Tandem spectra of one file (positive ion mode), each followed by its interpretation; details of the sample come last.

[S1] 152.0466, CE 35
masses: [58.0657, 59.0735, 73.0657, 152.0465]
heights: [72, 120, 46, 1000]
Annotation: Best ion formula, uncertain: C6H11KNO+. Another ion of the same compound would help confirm this. Confidence 0.81. Elutes at 19.7 min.
Fragment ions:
  58.0657 = C3H8N+
  73.0657 = C4H9O+
  152.0465 = precursor

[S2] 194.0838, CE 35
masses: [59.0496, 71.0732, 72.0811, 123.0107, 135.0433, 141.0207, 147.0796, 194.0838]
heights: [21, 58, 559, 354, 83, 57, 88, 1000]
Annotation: Best ion formula, uncertain: C7H16NO3S+. Confidence 0.77. Elutes at 19.9 min.
Fragment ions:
  72.0811 = C4H10N+
  123.0107 = C3H7O3S+
  194.0838 = precursor

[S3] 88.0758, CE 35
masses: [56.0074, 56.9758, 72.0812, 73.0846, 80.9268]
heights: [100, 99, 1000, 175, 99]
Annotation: Candidate ion formulas, none certain: C4H10NO+, score 0.09. By mass alone: 72.0812 C4H10N+. Elutes at 19.6 min.

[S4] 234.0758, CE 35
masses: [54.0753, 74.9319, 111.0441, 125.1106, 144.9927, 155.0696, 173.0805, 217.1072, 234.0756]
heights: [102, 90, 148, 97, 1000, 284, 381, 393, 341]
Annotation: The ion is C7H17NNaO4S+. Another ion of the same compound would help confirm this. Elutes at 19.8 min.

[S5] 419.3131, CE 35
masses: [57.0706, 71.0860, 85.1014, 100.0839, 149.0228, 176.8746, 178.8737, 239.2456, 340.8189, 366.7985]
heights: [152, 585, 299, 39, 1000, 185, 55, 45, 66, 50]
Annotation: Likely formula C26H42O4 ([M+H]+, ion C26H43O4+). Likely class: Benzene and substituted derivatives. Confidence 0.96. Elutes at 19.6 min.
Possible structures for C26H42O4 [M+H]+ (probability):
  Diisononyl phthalate, CC(C)CCCCCCOC(=O)c1ccccc1C(=O)OCCCCCCC(C)C (30%)
  Bis(3,5,5-trimethylhexyl) phthalate, CC(CCOC(=O)c1ccccc1C(=O)OCCC(C)CC(C)(C)C)CC(C)(C)C (5%)
  bis(2,4-dimethylheptyl) benzene-1,2-dicarboxylate, CCCC(C)CC(C)COC(=O)c1ccccc1C(=O)OCC(C)CC(C)CCC (3%)
  none of these (62%)
Fragment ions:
  57.0706 = C4H9+
  71.0860 = C5H11+
  85.1014 = C6H13+
  149.0228 = C8H5O3+

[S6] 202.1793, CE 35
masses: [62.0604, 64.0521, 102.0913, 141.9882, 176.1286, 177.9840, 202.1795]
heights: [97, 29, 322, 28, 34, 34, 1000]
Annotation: [M+H]+ of C11H23NO2, probably 4-Hydroxy-1-(2-hydroxyethyl)-2,2,6,6-tetramethylpiperidine, CC1(C)CC(O)CC(C)(C)N1CCO. Confidence 0.75. Elutes at 20.2 min.
Possible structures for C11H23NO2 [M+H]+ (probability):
  4-Hydroxy-1-(2-hydroxyethyl)-2,2,6,6-tetramethylpiperidine, CC1(C)CC(O)CC(C)(C)N1CCO (75%)
  none of these (25%)
Fragment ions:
  62.0604 = C2H8NO+
  102.0913 = C5H12NO+
  202.1795 = precursor

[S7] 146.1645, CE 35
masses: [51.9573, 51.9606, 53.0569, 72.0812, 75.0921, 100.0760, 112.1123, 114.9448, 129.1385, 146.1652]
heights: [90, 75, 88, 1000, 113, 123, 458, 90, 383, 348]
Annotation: Likely spermidine, NCCCCNCCCN or a close isomer (C7H19N3, [M+H]+). Likely class: Organonitrogen compounds. Confidence 0.88. Elutes at 19.5 min.
Possible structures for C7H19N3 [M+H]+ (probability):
  spermidine, NCCCCNCCCN (44%)
  none of these (56%)
Fragment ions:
  72.0812 = C4H10N+
  75.0921 = C3H11N2+
  129.1385 = C7H17N2+
  146.1652 = precursor

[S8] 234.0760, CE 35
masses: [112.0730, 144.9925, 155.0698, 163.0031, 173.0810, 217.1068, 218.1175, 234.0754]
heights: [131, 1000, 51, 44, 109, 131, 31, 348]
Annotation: Tentatively C[N+](C)(CCO)CCCS(=O)(=O)[O-] (C7H17NO4S, [M+Na]+). Likely class: Organic sulfonic acids and derivatives. Confidence 0.59. Elutes at 20.2 min.
Possible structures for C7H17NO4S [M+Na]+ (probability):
  C[N+](C)(CCO)CCCS(=O)(=O)[O-] (59%)
  none of these (41%)
Fragment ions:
  112.0730 = C4H11NNaO+
  144.9925 = C3H6NaO3S+
  163.0031 = C3H8NaO4S+
  234.0754 = precursor

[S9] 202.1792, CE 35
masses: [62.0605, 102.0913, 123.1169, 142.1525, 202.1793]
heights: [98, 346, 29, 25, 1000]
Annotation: [M+H]+ of C11H23NO2, probably 4-Hydroxy-1-(2-hydroxyethyl)-2,2,6,6-tetramethylpiperidine, CC1(C)CC(O)CC(C)(C)N1CCO. Likely class: Piperidines. Confidence 0.78. Elutes at 19.7 min.
Possible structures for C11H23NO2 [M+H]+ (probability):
  4-Hydroxy-1-(2-hydroxyethyl)-2,2,6,6-tetramethylpiperidine, CC1(C)CC(O)CC(C)(C)N1CCO (78%)
  1-(2-hydroxyethyl)-2,2,5,6-tetramethylpiperidin-4-ol, CC1C(O)CC(C)(C)N(CCO)C1C (4%)
  1-(2-hydroxyethyl)-2,2,5,5-tetramethylpiperidin-4-ol, CC1(C)CN(CCO)C(C)(C)CC1O (4%)
  none of these (14%)
Fragment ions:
  62.0605 = C2H8NO+
  102.0913 = C5H12NO+
  123.1169 = C9H15+
  202.1793 = precursor

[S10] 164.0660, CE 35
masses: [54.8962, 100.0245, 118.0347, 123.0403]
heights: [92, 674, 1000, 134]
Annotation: Reads as magnesium adduct ion (MgC6H10N3O+). Confidence 0.87. Elutes at 19.6 min.

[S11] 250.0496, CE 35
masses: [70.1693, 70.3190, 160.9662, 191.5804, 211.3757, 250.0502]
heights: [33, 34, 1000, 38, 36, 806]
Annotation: The ion is C7H17KNO4S+. Another ion of the same compound would help confirm this. Confidence 0.97. Elutes at 19.7 min.
Fragment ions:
  160.9662 = C3H6KO3S+
  250.0502 = precursor

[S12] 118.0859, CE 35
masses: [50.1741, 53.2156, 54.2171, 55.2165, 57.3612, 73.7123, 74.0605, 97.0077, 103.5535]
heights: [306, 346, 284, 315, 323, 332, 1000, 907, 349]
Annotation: The ion is C5H12NO2+. This scan alone may not settle the call. Some main peaks are unassigned, so the spectrum may be mixed. Elutes at 19.6 min.

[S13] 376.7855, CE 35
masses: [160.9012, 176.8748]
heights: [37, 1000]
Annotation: Likely inorganic or metal-containing ion. Confidence 0.65. Elutes at 19.8 min.

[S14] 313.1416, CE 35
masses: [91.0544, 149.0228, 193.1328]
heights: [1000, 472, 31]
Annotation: Likely Benzyl butyl phthalate, CCCCOC(=O)c1ccccc1C(=O)OCc1ccccc1 or a close isomer (C19H20O4, [M+H]+). Likely class: Benzene and substituted derivatives. Confidence 0.86. Elutes at 19.9 min.
Possible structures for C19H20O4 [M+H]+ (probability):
  Benzyl butyl phthalate, CCCCOC(=O)c1ccccc1C(=O)OCc1ccccc1 (86%)
  none of these (14%)
Fragment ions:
  91.0544 = C7H7+
  149.0228 = C8H5O3+

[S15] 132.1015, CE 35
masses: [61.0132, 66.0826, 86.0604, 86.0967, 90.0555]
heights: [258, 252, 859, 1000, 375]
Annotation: Likely formula C6H13NO2 ([M+H]+, ion C6H14NO2+). Likely class: Carboxylic acids and derivatives. Confidence 0.90. The spectrum may be mixed. Elutes at 20.3 min.
Fragment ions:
  86.0604 = C4H8NO+
  86.0967 = C5H12N+
  90.0555 = C3H8NO2+

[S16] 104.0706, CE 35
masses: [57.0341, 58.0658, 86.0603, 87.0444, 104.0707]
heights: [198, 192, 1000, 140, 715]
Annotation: Tentatively 3-aminoisobutanoic acid, CC(CN)C(=O)O (C4H9NO2, [M+H]+). Confidence 0.62. Elutes at 20.1 min.
Possible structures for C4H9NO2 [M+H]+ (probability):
  3-aminoisobutanoic acid, CC(CN)C(=O)O (62%)
  none of these (38%)
Fragment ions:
  57.0341 = C3H5O+
  58.0658 = C3H8N+
  86.0603 = C4H8NO+
  87.0444 = C4H7O2+
  104.0707 = precursor

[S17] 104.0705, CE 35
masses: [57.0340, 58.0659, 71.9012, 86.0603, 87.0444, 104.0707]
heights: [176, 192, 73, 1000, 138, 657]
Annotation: Tentatively 3-aminoisobutanoic acid, CC(CN)C(=O)O (C4H9NO2, [M+H]+). Confidence 0.62. Elutes at 19.7 min.
Possible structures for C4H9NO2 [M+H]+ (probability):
  3-aminoisobutanoic acid, CC(CN)C(=O)O (62%)
  none of these (38%)
Fragment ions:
  57.0340 = C3H5O+
  58.0659 = C3H8N+
  86.0603 = C4H8NO+
  87.0444 = C4H7O2+
  104.0707 = precursor

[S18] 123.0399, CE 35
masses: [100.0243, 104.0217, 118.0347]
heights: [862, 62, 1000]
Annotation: Reads as magnesium adduct ion (MgC4H7N2O+). This scan alone may not settle the call. Confidence 0.88. Elutes at 19.6 min.

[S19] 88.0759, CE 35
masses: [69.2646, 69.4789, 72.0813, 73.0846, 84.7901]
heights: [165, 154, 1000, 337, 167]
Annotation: The ion is C4H10NO+. Elutes at 20.0 min.

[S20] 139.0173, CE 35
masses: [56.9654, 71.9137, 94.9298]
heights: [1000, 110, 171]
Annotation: Reads as calcium adduct ion (CaC4H7N2O+). This scan alone may not settle the call. Confidence 0.90. Elutes at 20.1 min.

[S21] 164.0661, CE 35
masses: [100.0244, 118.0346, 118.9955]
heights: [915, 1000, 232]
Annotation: Reads as magnesium adduct ion (MgC6H10N3O+). This scan alone may not settle the call. Confidence 0.88. Elutes at 20.1 min.

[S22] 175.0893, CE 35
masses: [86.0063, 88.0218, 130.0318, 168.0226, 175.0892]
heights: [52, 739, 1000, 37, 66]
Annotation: Tentatively N,N-dimethylmorpholine-4-carbothioamide, CN(C)C(=S)N1CCOCC1 (C7H14N2OS, [M+H]+). Confidence 0.59. Elutes at 20.1 min.
Possible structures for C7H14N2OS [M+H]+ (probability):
  N,N-dimethylmorpholine-4-carbothioamide, CN(C)C(=S)N1CCOCC1 (59%)
  none of these (41%)
Fragment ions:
  86.0063 = C3H4NS+
  88.0218 = C3H6NS+
  130.0318 = C5H8NOS+
  175.0892 = precursor

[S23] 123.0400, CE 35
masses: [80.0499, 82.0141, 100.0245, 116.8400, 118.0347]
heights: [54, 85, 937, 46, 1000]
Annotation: Reads as magnesium adduct ion (MgC4H7N2O+). Confidence 0.90. Elutes at 20.2 min.

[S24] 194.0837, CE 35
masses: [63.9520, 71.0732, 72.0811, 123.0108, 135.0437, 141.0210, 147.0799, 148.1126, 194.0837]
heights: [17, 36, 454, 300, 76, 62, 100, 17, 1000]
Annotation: Best ion formula, uncertain: C7H16NO3S+. Confidence 0.77. Elutes at 19.5 min.
Fragment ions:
  72.0811 = C4H10N+
  123.0108 = C3H7O3S+
  194.0837 = precursor

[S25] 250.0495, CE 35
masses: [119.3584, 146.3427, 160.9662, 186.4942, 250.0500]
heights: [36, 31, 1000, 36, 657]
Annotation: The ion is C7H17KNO4S+. Another ion of the same compound would help confirm this. Confidence 0.98. Elutes at 19.3 min.
Fragment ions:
  160.9662 = C3H6KO3S+
  250.0500 = precursor

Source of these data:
Sample origin: Mus musculus
MS platform: Thermo Q Exactive Orbitrap
Study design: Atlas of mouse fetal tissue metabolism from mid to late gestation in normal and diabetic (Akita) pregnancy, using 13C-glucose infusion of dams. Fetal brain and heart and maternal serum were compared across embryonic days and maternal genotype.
Time: embryonic day 15
Treatment: 13C-glucose infusion of dam for 3 hours
Health: diabetic pregnancy (hyperglycemic)
Genotype: Akita diabetic dam
Material: fetal brain
Title: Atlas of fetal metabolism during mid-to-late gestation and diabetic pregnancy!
